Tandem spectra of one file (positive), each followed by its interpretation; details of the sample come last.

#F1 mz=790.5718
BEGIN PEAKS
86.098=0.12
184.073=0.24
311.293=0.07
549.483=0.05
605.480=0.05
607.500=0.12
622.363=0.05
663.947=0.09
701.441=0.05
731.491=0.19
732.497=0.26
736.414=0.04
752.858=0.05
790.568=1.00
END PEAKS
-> Best ion formula, uncertain: C44H82NNaO7P+. Estimated probability 0.74. It comes off at 867 s.
Peak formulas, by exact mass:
- 311.293: C20H39O2+
- 549.483: C33H66NaO4+
- 732.497: C40H72NNaO7P+ (C4H10 lost)
- 790.568: C44H82NNaO7P+ precursor

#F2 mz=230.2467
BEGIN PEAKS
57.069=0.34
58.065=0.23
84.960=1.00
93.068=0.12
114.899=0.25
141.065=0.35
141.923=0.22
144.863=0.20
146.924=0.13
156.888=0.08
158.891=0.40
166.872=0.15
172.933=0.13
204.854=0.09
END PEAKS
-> Best ion formula, uncertain: C14H32NO+. A better scan would help confirm this. Some main peaks are unassigned, so the spectrum may be mixed. It comes off at 884 s.

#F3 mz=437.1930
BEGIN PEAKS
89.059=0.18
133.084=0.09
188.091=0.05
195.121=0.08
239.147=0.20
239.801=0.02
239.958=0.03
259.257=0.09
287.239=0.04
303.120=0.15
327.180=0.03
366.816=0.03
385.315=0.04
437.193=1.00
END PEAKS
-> Best ion formula, uncertain: C24H30NaO6+. A better scan would help confirm this. It comes off at 856 s.

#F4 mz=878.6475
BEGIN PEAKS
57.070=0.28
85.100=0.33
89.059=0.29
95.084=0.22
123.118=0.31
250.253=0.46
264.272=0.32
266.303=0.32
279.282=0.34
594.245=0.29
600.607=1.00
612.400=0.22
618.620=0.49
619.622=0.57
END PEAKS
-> Probably PI-Cer 41:1;O2, C47H92NO11P, as [M+H]+. Estimated probability 0.74. It comes off at 880 s.
Peak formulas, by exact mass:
- 57.070: C4H9+
- 85.100: C6H13+
- 250.253: C17H32N+
- 600.607: C41H78NO+
- 618.620: C41H80NO2+

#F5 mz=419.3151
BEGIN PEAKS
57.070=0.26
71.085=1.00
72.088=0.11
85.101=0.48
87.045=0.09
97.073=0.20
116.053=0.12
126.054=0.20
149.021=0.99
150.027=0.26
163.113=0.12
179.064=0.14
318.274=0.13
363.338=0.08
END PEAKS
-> Composition C26H43O4+; not identified further. A better scan would help confirm this. Some main peaks are unassigned, so the spectrum may be mixed. It comes off at 868 s.

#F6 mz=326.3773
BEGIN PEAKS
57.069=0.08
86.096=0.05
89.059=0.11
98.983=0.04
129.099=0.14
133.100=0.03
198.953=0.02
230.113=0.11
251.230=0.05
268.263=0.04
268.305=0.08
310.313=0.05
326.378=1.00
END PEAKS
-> Composition C22H48N+; not identified further. A better scan would help confirm this. It comes off at 844 s.

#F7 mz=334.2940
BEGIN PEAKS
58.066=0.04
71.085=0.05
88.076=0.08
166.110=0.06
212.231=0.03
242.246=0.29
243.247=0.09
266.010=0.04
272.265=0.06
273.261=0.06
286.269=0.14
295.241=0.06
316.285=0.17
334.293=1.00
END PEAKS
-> Composition C18H40NO4+; not identified further. A better scan would help confirm this. It comes off at 852 s.

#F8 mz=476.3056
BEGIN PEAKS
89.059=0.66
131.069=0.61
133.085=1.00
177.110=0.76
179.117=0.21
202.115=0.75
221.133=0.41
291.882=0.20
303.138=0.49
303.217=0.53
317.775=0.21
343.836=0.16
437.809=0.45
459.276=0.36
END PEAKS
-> Likely decaethylene glycol, OCCOCCOCCOCCOCCOCCOCCOCCOCCOCCO (C20H42O11, [M+NH4]+). It comes off at 888 s.

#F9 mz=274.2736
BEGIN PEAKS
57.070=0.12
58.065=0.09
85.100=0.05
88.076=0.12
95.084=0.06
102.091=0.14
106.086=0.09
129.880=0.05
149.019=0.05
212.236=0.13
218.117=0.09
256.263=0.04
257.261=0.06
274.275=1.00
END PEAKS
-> Likely Lauryldiethanolamine, CCCCCCCCCCCCN(CCO)CCO or a close isomer (C16H35NO2, [M+H]+). Estimated probability 0.70. It comes off at 873 s.
Chance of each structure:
- Lauryldiethanolamine, CCCCCCCCCCCCN(CCO)CCO as [M+H]+ 0.44
- Palmitic acid, CCCCCCCCCCCCCCCC(=O)O as [M+NH4]+ 0.04
- other 0.52
Peak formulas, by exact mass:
- 57.070: C4H9+
- 58.065: C3H8N+
- 85.100: C6H13+
- 88.076: C4H10NO+
- 102.091: C5H12NO+
- 106.086: C4H12NO2+
- 212.236: C14H30N+ (C2H6O2 lost)
- 256.263: C16H34NO+ (H2O lost)
- 274.275: C16H36NO2+ precursor

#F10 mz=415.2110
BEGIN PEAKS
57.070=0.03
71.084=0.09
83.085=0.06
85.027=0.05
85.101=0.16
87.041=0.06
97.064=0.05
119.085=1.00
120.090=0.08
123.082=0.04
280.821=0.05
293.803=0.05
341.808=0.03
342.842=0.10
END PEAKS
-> Likely formula C24H30O6 ([M+H]+, ion C24H31O6+). Estimated probability 0.73. It comes off at 878 s.
Chance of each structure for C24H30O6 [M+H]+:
- Austinoneol, C=C1C2(C)CC3=C(C)C4(C=CC(=O)OC4(C)C)CCC3(C)C1(C(=O)OC)C(=O)C2O 0.10
- other 0.90
Peak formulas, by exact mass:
- 83.085: C6H11+
- 85.101: C6H13+
- 97.064: C6H9O+
- 119.085: C9H11+

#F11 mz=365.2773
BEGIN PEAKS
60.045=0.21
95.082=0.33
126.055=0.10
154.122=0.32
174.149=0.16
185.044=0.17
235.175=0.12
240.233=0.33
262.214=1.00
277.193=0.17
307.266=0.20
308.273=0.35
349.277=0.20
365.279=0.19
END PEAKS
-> Likely Lauramidopropyl betaine, CCCCCCCCCCCC(=O)NCCC[N+](C)(C)CC(=O)[O-] or a close isomer (C19H38N2O3, [M+Na]+). Estimated probability 0.87. It comes off at 865 s.
Chance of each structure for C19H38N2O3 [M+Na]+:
- Lauramidopropyl betaine, CCCCCCCCCCCC(=O)NCCC[N+](C)(C)CC(=O)[O-] 0.87
- other 0.13
Peak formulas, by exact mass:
- 60.045: C2H6NO+
- 126.055: C6H8NO2+
- 154.122: C9H16NO+
- 174.149: C9H20NO2+
- 240.233: C15H30NO+
- 262.214: C15H29NNaO+
- 365.279: C19H38N2NaO3+ precursor

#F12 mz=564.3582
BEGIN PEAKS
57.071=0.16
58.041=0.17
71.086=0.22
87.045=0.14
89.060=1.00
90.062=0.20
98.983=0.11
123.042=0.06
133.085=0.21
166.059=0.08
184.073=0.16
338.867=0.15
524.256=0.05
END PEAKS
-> Likely dodecaethylene glycol, OCCOCCOCCOCCOCCOCCOCCOCCOCCOCCOCCOCCO (C24H50O13, [M+NH4]+). Estimated probability 0.83. It comes off at 885 s.
Chance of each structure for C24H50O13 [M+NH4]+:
- dodecaethylene glycol, OCCOCCOCCOCCOCCOCCOCCOCCOCCOCCOCCOCCO 0.83
- other 0.17
Peak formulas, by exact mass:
- 57.071: C4H9+
- 71.086: C5H11+
- 89.060: C4H9O2+
- 184.073: C9H12O4+•

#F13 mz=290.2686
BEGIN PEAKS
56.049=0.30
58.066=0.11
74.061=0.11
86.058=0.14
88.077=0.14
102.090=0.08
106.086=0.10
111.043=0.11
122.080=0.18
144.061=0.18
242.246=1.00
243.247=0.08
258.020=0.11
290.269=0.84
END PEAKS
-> Composition C16H36NO3+; not identified further. A better scan would help confirm this. Estimated probability 0.90. It comes off at 853 s.
Chance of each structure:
- hydroxyhexadecanoate, CCCCCCCCCCCCCCC(O)C(=O)O as [M+NH4]+ 0.08
- N,N-bis(2-hydroxyethyl)dodecan-1-amine oxide, CCCCCCCCCCCC[N+]([O-])(CCO)CCO as [M+H]+ 0.04
- other 0.88
Peak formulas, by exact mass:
- 56.049: C3H6N+
- 58.066: C3H8N+
- 88.077: C4H10NO+
- 102.090: C5H12NO+
- 106.086: C4H12NO2+
- 122.080: C4H12NO3+
- 242.246: C15H32NO+ (CH4O2 lost)
- 290.269: C16H36NO3+ precursor

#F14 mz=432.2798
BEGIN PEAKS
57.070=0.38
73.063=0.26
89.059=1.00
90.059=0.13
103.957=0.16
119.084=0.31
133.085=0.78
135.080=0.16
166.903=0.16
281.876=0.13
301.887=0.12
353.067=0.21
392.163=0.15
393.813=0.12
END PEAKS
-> Tentatively Nonaethylene glycol, OCCOCCOCCOCCOCCOCCOCCOCCOCCO (C18H38O10, [M+NH4]+). A better scan would help confirm this. Estimated probability 0.69. It comes off at 887 s.
Chance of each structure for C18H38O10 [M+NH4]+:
- Nonaethylene glycol, OCCOCCOCCOCCOCCOCCOCCOCCOCCO 0.69
- other 0.31
Peak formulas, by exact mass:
- 57.070: C4H9+
- 89.059: C4H9O2+
- 133.085: C6H13O3+
- 135.080: C9H11O+

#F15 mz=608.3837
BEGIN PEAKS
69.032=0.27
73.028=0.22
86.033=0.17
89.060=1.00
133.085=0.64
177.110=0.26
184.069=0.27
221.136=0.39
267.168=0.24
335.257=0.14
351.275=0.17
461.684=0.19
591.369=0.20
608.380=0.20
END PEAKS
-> Best ion formula, uncertain: C26H58NO14+. Estimated probability 0.80. It comes off at 884 s.
Peak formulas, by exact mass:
- 73.028: C3H5O2+
- 89.060: C4H9O2+
- 133.085: C6H13O3+
- 351.275: C18H39O6+
- 608.380: C26H58NO14+ precursor

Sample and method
Organism: Tunicata
Mass spectrometer: 6545 Q-TOF LC/MS
Preparation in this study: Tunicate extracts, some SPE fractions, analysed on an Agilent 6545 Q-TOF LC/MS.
Material: tunicate
Method: Agilent 6545 Q-TOF LC/MS
Project: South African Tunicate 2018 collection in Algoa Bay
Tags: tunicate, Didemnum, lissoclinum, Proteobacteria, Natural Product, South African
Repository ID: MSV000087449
